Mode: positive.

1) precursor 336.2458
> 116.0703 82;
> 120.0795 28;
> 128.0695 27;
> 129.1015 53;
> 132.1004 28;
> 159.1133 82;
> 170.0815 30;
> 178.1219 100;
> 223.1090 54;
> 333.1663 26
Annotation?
Small ions: 120.0795 C8H10N+, 116.0703 C5H10NO2+. Often a marker: 120.0795 (phenylalanine immonium); isomers are possible. It comes off at 351 s.

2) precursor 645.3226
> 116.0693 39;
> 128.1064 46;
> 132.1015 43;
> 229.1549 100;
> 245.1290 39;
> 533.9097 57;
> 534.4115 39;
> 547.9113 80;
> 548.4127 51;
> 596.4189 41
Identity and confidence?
Small ions: 132.1015 C6H14NO2+, 116.0693 C5H10NO2+. It comes off at 352 s.

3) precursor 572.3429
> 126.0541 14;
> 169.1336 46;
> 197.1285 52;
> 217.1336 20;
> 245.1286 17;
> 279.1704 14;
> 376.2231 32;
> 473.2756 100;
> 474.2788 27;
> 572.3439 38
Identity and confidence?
Tentatively CC(C)CC(NC(=O)C(Cc1ccccc1)NC(=O)C1CCCN1C(=O)C1CCCN1C(=O)C(N)C(C)C)C(=O)O or a related isomer (C30H45N5O6, [M+H]+). Class: Polypeptides. Estimated probability 0.55. It comes off at 352 s.
Possible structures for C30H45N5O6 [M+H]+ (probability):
55% CC(C)CC(NC(=O)C(Cc1ccccc1)NC(=O)C1CCCN1C(=O)C1CCCN1C(=O)C(N)C(C)C)C(=O)O
5% CCC(C)C(NC(=O)C(Cc1ccccc1)NC(=O)C1CCCN1C(=O)C1CCCN1C(=O)C(N)C(C)C)C(=O)O (in silico)
40% none of these
Peaks:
126.0541 C6H8NO2+
169.1336 C9H17N2O+
197.1285 C10H17N2O2+
217.1336 C13H17N2O+
572.3439 C30H46N5O6+ precursor

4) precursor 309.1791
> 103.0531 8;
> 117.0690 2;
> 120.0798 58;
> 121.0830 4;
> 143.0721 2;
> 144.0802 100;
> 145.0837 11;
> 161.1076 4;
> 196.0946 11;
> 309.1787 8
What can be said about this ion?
Best ion formula, uncertain: C16H25N2O4+. This scan alone may not settle the call. Estimated probability 0.70. It comes off at 353 s.
Peaks:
103.0531 C8H7+
120.0798 C8H10N+
144.0802 C10H10N+
196.0946 C10H14NO3+
309.1787 C16H25N2O4+ precursor

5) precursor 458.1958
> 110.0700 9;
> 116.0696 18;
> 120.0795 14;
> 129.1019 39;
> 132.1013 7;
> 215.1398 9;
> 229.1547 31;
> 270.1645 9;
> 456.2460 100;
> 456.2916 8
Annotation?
Small ions: 120.0795 C8H10N+, 116.0696 C5H10NO2+, 110.0700 C5H8N3+. It comes off at 357 s.

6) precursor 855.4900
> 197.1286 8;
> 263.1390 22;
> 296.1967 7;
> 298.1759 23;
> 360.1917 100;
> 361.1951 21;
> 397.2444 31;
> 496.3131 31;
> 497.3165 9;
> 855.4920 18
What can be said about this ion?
Tentatively CC(C)C(NC(=O)C(NC(=O)C1CCCN1C(=O)C(N)C(C)O)C(C)C)C(=O)NC(C(=O)N1CCCC1C(=O)N1CCCC1C(=O)NC(Cc1ccccc1)C(=O)O)C(C)C or a related isomer (C43H66N8O10, [M+H]+). Class: Polypeptides. Estimated probability 0.62. It comes off at 358 s.
Possible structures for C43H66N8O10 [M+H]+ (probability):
62% CC(C)C(NC(=O)C(NC(=O)C1CCCN1C(=O)C(N)C(C)O)C(C)C)C(=O)NC(C(=O)N1CCCC1C(=O)N1CCCC1C(=O)NC(Cc1ccccc1)C(=O)O)C(C)C
38% none of these
Peaks:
263.1390 C14H19N2O3+
855.4920 C43H67N8O10+ precursor

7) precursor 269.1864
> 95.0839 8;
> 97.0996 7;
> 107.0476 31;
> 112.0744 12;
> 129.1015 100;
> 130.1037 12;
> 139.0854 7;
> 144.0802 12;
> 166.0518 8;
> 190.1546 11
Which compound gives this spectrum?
Ion C14H25N2O3+, likely [M+H]+ of C14H24N2O3; structure open. Estimated probability 0.78. It comes off at 361 s.
Peaks:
95.0839 C7H11+
97.0996 C7H13+
107.0476 C7H7O+
112.0744 C6H10NO+
139.0854 C7H11N2O+
144.0802 C10H10N+

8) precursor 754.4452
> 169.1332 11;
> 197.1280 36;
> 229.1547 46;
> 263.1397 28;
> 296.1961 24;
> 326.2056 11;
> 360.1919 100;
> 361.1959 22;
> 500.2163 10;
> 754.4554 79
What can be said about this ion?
Ion C39H60N7O8+, likely [M+H]+ of C39H59N7O8; structure open. This scan alone may not settle the call. Estimated probability 0.80. It comes off at 362 s.
Peaks:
169.1332 C9H17N2O+
197.1280 C10H17N2O2+
229.1547 C11H21N2O3+
296.1961 C15H26N3O3+

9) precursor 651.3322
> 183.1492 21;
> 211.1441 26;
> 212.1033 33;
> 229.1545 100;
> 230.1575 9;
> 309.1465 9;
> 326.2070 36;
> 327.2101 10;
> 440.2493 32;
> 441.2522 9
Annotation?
Best ion formula, uncertain: C30H47N6O10+. This scan alone may not settle the call. Estimated probability 0.69. It comes off at 364 s.
Peaks:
183.1492 C10H19N2O+
211.1441 C11H19N2O2+
229.1545 C11H21N2O3+
309.1465 C20H21O3+

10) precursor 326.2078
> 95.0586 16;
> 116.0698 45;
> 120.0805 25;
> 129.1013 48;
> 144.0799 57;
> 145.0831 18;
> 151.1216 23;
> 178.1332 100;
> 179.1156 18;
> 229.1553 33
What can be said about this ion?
Ion C16H28N3O4+, likely [M+H]+ of C16H27N3O4; structure open. This scan alone may not settle the call. Estimated probability 0.72. It comes off at 365 s.
Peaks:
95.0586 C5H7N2+
116.0698 C5H10NO2+
120.0805 C8H10N+
144.0799 C10H10N+
151.1216 C9H15N2+
178.1332 C10H16N3+
179.1156 C10H15N2O+
229.1553 C14H19N3+•

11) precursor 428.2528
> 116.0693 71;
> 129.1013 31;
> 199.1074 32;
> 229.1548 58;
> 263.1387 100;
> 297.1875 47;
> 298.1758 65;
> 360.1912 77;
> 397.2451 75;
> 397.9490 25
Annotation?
Small ions: 116.0693 C5H10NO2+. It comes off at 365 s.

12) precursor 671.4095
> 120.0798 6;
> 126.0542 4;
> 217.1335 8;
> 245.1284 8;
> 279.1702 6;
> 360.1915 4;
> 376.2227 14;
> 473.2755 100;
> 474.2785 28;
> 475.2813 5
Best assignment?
Tentatively CC(C)CC(NC(=O)C(Cc1ccccc1)NC(=O)C1CCCN1C(=O)C1CCCN1C(=O)C(NC(=O)C(N)C(C)C)C(C)C)C(=O)O or a related isomer (C35H54N6O7, [M+H]+). Class: Polypeptides. Estimated probability 0.58. It comes off at 369 s.
Possible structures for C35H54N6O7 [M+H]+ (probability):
58% CC(C)CC(NC(=O)C(Cc1ccccc1)NC(=O)C1CCCN1C(=O)C1CCCN1C(=O)C(NC(=O)C(N)C(C)C)C(C)C)C(=O)O
5% CCC(C)C(NC(=O)C(Cc1ccccc1)NC(=O)C1CCCN1C(=O)C1CCCN1C(=O)C(NC(=O)C(N)C(C)C)C(C)C)C(=O)O (in silico)
37% none of these
Peaks:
120.0798 C8H10N+
126.0542 C6H8NO2+
217.1335 C13H17N2O+
245.1284 C14H17N2O2+
279.1702 C15H23N2O3+
473.2755 C25H37N4O5+

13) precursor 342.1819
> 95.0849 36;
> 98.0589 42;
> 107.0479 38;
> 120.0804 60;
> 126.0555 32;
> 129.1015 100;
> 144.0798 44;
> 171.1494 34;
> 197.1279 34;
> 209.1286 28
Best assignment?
Small ions: 144.0798 C10H10N+, 120.0804 C8H10N+, 95.0849 C7H11+. Often a marker: 120.0804 (phenylalanine immonium); isomers are possible. Tentative formulas, best first: C19H24N3O3+ (86% of fragment height). It comes off at 370 s.

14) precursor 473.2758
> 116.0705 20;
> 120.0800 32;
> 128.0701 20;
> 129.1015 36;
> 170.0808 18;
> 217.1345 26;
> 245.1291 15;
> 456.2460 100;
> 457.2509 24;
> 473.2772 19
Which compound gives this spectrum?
Best ion formula, uncertain: C25H37N4O5+. Estimated probability 0.53. It comes off at 371 s.
Peaks:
116.0705 C5H10NO2+
120.0800 C8H10N+
128.0701 C6H10NO2+
170.0808 C8H12NO3+
245.1291 C19H17+
456.2460 C25H34N3O5+ (NH3 lost)
473.2772 C25H37N4O5+ precursor

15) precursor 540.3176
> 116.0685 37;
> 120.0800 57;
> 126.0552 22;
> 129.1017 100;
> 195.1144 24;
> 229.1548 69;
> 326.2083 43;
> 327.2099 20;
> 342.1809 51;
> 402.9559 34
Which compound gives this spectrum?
Best ion formula, uncertain: C29H42N5O5+. Estimated probability 0.65. It comes off at 372 s.
Peaks:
120.0800 C8H10N+
126.0552 C6H8NO2+
195.1144 C15H15+
229.1548 C11H21N2O3+
326.2083 C21H28NO2+

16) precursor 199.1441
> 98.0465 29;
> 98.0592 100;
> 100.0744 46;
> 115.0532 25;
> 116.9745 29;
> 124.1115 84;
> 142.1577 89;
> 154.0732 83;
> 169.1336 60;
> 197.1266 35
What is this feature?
Best ion formula, uncertain: C10H19N2O2+. It comes off at 373 s.

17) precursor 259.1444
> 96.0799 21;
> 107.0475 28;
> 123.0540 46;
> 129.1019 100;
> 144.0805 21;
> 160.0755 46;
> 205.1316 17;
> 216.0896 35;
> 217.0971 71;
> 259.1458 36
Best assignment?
[M+H]+ of C15H18N2O2, probably lumizinone A, CC(C)Cc1ncc(Cc2ccc(O)cc2)[nH]c1=O. Estimated probability 0.82. It comes off at 373 s.
Possible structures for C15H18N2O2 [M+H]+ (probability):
82% lumizinone A, CC(C)Cc1ncc(Cc2ccc(O)cc2)[nH]c1=O
18% none of these
Peaks:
96.0799 C6H10N+
107.0475 C7H7O+ hydroxybenzyl
123.0540 C6H7N2O+
144.0805 C10H10N+
160.0755 C10H10NO+ (C5H9NO lost)
205.1316 C12H17N2O+ (C3H2O lost)
217.0971 C12H13N2O2+ (C3H6 lost)

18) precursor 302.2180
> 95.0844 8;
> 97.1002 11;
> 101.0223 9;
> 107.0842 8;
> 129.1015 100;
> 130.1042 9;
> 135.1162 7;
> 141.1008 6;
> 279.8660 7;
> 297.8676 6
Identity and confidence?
Small ions: 135.1162 C10H15+, 107.0842 C8H11+, 101.0223 C4H5O3+, 97.1002 C7H13+, 95.0844 C7H11+. It comes off at 375 s.

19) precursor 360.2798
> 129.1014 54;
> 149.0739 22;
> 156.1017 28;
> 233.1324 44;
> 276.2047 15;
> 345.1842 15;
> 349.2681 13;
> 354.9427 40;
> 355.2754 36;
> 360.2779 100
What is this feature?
Small ions: 156.1017 C8H14NO2+. It comes off at 376 s.

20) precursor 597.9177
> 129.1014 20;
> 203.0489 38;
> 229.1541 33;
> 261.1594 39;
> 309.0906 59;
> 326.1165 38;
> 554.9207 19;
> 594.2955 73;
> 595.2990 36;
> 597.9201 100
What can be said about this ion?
Not annotated. It comes off at 376 s.

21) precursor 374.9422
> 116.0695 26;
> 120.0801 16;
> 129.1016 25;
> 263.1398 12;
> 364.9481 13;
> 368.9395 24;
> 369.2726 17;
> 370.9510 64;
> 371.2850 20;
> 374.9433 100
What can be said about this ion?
Small ions: 120.0801 C8H10N+, 116.0695 C5H10NO2+. Often a marker: 120.0801 (phenylalanine immonium); isomers are possible. It comes off at 377 s.

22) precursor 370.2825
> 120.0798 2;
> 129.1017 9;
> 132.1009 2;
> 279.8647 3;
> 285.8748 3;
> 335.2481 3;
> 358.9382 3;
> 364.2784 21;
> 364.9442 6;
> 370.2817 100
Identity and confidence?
Small ions: 120.0798 C8H10N+. It comes off at 379 s.

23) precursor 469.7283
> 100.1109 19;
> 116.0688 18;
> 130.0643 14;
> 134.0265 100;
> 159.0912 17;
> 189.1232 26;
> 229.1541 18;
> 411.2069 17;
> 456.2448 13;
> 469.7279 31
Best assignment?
Small ions: 130.0643 C9H8N+, 116.0688 C5H10NO2+, 100.1109 C6H14N+. It comes off at 380 s.

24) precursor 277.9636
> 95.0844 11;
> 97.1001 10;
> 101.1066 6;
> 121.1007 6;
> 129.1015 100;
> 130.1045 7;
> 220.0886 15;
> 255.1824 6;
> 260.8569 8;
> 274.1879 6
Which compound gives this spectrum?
Unknown. It comes off at 380 s.

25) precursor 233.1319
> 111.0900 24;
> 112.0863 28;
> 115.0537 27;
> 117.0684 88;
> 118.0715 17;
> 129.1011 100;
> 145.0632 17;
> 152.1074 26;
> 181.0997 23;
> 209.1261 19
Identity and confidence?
Possibly a dimer of the ion at 117.0684. Small ions: 115.0537 C9H7+. Tentative formulas, best first: C10H21N2O2S+ (52% of fragment height). It comes off at 381 s.

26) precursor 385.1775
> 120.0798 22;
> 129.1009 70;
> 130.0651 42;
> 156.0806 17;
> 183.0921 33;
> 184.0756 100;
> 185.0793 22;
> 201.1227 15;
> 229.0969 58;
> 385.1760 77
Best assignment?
Small ions: 156.0806 C11H10N+, 130.0651 C9H8N+, 120.0798 C8H10N+. Often a marker: 130.0651 (indole methylene), 120.0798 (phenylalanine immonium); isomers are possible. It comes off at 381 s.

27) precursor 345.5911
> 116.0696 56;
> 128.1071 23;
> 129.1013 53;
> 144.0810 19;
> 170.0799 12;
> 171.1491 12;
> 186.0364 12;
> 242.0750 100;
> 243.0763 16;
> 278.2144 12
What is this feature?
Small ions: 144.0810 C10H10N+, 128.1071 C7H14NO+, 116.0696 C5H10NO2+. It comes off at 382 s.

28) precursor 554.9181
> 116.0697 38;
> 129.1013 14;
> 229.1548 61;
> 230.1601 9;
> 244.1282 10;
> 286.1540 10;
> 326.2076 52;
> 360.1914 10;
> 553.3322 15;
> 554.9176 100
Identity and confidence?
Small ions: 116.0697 C5H10NO2+. It comes off at 382 s.

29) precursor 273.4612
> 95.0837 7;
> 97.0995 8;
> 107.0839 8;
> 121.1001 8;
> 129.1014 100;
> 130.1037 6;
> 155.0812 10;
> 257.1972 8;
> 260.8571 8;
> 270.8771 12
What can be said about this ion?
Unknown. It comes off at 383 s.

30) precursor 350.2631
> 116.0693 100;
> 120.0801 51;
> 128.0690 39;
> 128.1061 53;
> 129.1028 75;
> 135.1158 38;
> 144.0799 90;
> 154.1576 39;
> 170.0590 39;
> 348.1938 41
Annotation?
Small ions: 154.1576 C10H20N+, 144.0799 C10H10N+, 135.1158 C10H15+, 120.0801 C8H10N+, 116.0693 C5H10NO2+. Often a marker: 120.0801 (phenylalanine immonium); isomers are possible. It comes off at 384 s.

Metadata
Organism: Photorhabdus or Xenorhabdus
Instrument: impact
Preparation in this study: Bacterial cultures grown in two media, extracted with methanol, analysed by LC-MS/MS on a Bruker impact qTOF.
Sample: material: bacterial culture extract; method: Bruker impact qTOF LC-MS/MS; extract: methanol
Data set: PhotoXeno Thai screen
Keywords: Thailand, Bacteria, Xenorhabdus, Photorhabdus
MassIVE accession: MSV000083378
